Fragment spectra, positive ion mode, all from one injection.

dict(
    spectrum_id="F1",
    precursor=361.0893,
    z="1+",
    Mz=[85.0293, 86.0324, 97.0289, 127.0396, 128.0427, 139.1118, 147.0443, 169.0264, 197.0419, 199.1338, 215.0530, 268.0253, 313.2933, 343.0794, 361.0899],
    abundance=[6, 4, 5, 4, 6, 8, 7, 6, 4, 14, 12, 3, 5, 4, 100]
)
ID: Mass differences fit H2O to 343.0794. Fragments: 215.0530 C7H12NaO6+, 169.0264 C9H6NaO2+, 147.0443 C9H7O2+, 139.1118 C9H15O+, 97.0289 C5H5O2+, 85.0293 C4H5O2+. Composition C16H18NaO8+; not identified further. Estimated probability 0.97. RT = 3.0 min

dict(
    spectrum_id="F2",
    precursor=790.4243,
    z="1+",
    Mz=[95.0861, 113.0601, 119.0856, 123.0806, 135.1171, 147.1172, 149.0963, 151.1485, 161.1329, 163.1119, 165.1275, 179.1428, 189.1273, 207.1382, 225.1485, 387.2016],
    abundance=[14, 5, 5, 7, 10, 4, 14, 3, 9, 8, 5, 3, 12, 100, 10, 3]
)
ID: Fragment formulas: 207.1382 C13H19O2+, 189.1273 C13H17O+, 149.0963 C10H13O+, 95.0861 C7H11+. Best ion formula, uncertain: C38H64NO16+. Estimated probability 0.60. RT = 3.0 min

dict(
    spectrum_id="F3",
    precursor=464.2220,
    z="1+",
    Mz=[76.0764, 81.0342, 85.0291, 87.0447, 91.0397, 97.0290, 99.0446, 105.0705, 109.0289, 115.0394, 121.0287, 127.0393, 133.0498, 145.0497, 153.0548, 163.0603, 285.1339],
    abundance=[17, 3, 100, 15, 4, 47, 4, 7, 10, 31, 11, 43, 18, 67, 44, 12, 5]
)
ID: Fragments with one fitting formula: 115.0394 C5H7O3+, 105.0705 C8H9+, 97.0290 C5H5O2+, 87.0447 C4H7O2+, 85.0291 C4H5O2+, 76.0764 C3H10NO+. Formula candidates: C23H34N3O5S+ 0.13. RT = 3.1 min

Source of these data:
Organism: Psychotria insularum
Instrument: Q Exactive
Preparation in this study: Samples incubated with metal mix (500 uM or 1 mM iron) and analysed by LC-MS/MS on a Q Exactive.
This injection: treatment: no metal added; material: leaf extract
Study: 10142020 Fe binding compounds
